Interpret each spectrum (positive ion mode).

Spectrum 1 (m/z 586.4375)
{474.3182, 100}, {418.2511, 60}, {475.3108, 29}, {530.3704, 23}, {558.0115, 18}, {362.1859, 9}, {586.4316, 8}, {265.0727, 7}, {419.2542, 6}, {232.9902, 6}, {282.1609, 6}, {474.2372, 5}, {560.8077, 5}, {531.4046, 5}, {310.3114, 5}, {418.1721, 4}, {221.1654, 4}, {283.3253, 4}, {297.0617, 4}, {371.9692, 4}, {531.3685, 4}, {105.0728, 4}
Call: Likely formula C36H60NO3P ([M+H]+, ion C36H61NO3P+). This scan alone may not settle the call. Estimated probability 0.77. Retention time: 583 s.
Annotated peaks: 418.2511 C24H37NO3P+; 474.3182 C28H45NO3P+
Structure candidates for C36H60NO3P [M+H]+, most likely first: 9% CCCCN(CCCC)P(=O)(Oc1ccc(C(C)(C)C)cc1C(C)(C)C)Oc1ccc(C(C)(C)C)cc1C(C)(C)C (in silico); 3% CC(C)(C)c1cc(C(C)(C)C)c(OP(N)(=O)Oc2c(C(C)(C)C)cc(C(C)(C)C)cc2C(C)(C)C)c(C(C)(C)C)c1 (in silico); 88% none of these

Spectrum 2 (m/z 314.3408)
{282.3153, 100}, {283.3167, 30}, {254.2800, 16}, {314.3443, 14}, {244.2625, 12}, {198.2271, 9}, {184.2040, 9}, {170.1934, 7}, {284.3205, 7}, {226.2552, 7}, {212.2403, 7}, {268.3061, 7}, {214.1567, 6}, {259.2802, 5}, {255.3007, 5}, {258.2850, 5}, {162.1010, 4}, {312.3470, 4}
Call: Precursor loses CH4O to 282.3153. Tentative formulas, best first: C20H44NO+ 0.09. Retention time: 588 s.

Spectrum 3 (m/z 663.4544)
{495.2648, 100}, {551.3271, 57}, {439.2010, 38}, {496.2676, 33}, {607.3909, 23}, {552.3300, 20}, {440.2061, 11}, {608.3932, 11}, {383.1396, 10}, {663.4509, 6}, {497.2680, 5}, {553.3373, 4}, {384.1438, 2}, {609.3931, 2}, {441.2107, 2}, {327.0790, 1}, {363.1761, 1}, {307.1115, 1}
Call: Best ion formula, uncertain: C42H64O4P+. Another ion of the same compound would help confirm this. Retention time: 614 s.

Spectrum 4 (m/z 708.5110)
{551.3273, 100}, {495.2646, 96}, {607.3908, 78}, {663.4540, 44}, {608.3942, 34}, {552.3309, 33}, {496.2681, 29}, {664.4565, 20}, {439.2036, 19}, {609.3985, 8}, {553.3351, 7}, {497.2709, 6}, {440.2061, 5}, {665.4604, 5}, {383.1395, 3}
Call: Tentative formulas, best first: C37H75NO9P+ 0.12. Retention time: 615 s.

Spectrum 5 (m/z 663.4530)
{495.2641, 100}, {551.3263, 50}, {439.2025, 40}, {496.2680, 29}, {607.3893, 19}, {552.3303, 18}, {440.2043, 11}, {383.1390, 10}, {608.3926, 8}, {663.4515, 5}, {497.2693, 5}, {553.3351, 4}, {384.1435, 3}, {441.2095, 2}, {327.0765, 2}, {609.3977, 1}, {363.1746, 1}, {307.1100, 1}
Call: Best ion formula, uncertain: C42H64O4P+. Another ion of the same compound would help confirm this. Retention time: 616 s.

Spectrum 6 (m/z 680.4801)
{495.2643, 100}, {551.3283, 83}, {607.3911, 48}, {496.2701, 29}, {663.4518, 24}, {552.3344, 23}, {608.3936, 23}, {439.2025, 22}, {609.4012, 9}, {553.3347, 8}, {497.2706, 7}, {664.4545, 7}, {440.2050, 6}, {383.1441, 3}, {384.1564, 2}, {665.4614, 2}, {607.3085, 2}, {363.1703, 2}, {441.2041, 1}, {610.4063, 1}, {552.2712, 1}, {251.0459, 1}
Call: Best ion formula, uncertain: C42H67NO4P+. Retention time: 616 s.

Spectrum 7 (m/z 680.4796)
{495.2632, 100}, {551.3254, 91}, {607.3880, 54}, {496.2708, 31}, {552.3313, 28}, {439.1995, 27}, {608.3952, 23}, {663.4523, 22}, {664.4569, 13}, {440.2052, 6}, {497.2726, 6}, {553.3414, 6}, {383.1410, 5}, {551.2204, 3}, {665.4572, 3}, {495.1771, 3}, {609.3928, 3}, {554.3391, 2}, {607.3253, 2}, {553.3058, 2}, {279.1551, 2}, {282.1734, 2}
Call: Ion formula C42H67NO4P+; adduct and structure open. This scan alone may not settle the call. Retention time: 618 s.

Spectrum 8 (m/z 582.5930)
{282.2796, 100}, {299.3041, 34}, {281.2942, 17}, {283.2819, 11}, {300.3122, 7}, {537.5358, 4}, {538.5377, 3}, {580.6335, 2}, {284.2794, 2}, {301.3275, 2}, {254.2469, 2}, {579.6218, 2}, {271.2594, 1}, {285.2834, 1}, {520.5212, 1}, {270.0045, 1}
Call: Likely N-[2-(hexadecanoylamino)ethyl]octadecanamide, CCCCCCCCCCCCCCCCCC(=O)NCCNC(=O)CCCCCCCCCCCCCCC or a close isomer (C36H72N2O2, [M+NH4]+). Estimated probability 0.71. Retention time: 625 s.
Annotated peaks: 282.2796 C18H36NO+; 537.5358 C34H69N2O2+
Structure candidates for C36H72N2O2 [M+NH4]+, most likely first: 71% N-[2-(hexadecanoylamino)ethyl]octadecanamide, CCCCCCCCCCCCCCCCCC(=O)NCCNC(=O)CCCCCCCCCCCCCCC; 29% none of these

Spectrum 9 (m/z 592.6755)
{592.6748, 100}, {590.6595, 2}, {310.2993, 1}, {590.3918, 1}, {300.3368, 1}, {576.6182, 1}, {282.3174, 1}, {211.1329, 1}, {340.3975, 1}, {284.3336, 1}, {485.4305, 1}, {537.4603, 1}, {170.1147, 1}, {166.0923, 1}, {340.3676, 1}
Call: Best ion formula, uncertain: C41H86N+. Retention time: 631 s.

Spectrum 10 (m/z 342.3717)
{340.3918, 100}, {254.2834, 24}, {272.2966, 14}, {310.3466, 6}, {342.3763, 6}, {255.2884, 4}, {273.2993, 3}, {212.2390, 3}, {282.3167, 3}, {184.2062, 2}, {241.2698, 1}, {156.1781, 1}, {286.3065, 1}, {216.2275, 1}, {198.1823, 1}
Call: Best ion formula, uncertain: C22H48NO+. This spectrum alone may not be enough to confirm it. Some main peaks are unassigned, so the spectrum may be mixed. Retention time: 632 s.

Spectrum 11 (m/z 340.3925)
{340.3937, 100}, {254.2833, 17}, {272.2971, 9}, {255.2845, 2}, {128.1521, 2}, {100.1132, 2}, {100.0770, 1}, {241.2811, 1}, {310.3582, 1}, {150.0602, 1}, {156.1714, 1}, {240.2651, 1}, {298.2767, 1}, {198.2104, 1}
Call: Ion formula C23H50N+; adduct and structure open. This scan alone may not settle the call. Retention time: 638 s.

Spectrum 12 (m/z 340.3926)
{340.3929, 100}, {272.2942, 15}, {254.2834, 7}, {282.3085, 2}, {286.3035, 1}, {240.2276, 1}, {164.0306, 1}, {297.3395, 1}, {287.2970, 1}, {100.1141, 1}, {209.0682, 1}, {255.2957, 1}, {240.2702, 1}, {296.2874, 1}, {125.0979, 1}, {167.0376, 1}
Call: Ion formula C23H50N+; adduct and structure open. This scan alone may not settle the call. Retention time: 639 s.

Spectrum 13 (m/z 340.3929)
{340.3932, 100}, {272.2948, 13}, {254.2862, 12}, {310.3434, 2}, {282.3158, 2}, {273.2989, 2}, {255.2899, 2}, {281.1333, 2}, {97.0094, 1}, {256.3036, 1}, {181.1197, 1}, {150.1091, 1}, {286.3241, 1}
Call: Best ion formula, uncertain: C23H50N+. Retention time: 641 s.

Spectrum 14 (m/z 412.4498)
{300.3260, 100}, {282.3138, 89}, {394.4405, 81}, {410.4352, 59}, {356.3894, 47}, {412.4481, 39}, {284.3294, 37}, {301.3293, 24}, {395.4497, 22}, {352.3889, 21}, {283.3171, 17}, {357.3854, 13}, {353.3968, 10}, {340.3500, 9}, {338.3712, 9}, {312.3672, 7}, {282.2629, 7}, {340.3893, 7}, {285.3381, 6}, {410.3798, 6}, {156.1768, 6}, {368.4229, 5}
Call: Likely formula C27H57NO ([M+H]+, ion C27H58NO+). Retention time: 642 s.

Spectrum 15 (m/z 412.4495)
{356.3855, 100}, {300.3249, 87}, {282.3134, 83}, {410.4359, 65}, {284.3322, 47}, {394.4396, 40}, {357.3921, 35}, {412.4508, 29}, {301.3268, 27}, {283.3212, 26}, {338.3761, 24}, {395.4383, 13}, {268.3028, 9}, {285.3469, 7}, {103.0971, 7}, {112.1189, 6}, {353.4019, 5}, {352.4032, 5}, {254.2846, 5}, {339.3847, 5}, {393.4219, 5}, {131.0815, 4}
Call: Best ion formula, uncertain: C27H58NO+. This scan alone may not settle the call. Retention time: 645 s.

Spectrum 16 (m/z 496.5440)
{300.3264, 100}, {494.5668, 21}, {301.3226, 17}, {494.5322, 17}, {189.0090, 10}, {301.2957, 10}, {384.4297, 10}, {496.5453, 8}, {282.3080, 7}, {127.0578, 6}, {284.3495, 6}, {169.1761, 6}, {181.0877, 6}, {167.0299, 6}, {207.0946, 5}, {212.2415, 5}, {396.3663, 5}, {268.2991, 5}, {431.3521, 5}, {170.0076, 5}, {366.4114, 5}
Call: Best ion formula, uncertain: C33H70NO+. This scan alone may not settle the call. Estimated probability 0.81. Retention time: 665 s.
Annotated peaks: 300.3264 C19H42NO+; 366.4114 C25H52N+; 496.5453 C33H70NO+ precursor

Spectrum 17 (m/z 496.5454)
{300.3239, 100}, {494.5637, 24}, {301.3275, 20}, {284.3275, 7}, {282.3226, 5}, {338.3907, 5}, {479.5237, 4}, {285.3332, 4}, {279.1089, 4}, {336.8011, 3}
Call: Best ion formula, uncertain: C33H70NO+. This scan alone may not settle the call. Retention time: 667 s.

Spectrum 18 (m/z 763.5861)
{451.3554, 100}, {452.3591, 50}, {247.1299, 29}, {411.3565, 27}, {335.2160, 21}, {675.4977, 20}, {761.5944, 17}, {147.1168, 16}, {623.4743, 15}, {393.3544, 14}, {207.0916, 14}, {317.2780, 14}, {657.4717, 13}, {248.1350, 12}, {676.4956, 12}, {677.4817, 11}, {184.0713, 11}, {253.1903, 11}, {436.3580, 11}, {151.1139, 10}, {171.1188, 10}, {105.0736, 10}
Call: Small ions: 171.1188 C13H15+. Retention time: 669 s.

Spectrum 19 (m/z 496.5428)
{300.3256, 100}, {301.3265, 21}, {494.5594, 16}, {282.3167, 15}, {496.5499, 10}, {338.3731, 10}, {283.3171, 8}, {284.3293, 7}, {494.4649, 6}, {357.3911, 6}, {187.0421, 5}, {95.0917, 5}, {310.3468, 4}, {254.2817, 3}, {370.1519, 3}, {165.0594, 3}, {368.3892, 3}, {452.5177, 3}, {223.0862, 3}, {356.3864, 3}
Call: Best ion formula, uncertain: C33H70NO+. This scan alone may not settle the call. Retention time: 670 s.

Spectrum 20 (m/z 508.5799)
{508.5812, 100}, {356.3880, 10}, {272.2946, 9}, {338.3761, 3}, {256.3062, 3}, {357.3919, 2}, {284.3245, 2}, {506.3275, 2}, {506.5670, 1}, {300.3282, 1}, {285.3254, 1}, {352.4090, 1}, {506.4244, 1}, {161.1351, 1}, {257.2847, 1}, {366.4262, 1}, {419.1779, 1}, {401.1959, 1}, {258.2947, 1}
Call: Best ion formula, uncertain: C35H74N+. This scan alone may not settle the call. Retention time: 686 s.

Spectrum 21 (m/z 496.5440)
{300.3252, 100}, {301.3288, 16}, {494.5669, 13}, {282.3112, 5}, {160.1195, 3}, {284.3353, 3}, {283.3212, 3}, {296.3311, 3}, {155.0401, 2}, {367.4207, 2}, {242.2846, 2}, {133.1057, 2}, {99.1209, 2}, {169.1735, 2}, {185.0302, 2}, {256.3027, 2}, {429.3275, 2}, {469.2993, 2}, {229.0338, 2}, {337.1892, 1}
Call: Best ion formula, uncertain: C33H70NO+. This spectrum alone may not be enough to confirm it. Retention time: 689 s.

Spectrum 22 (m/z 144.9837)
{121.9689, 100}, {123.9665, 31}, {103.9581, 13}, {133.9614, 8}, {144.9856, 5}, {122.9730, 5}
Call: Reads as inorganic or metal-containing ion. Estimated probability 0.80. Retention time: 730 s.

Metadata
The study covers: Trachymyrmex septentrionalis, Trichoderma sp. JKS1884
Acquired on: maXis
This injection: extract: dichloromethane:methanol 2:1; time: day 0; material: fungus garden; treatment: PBS control
Dataset: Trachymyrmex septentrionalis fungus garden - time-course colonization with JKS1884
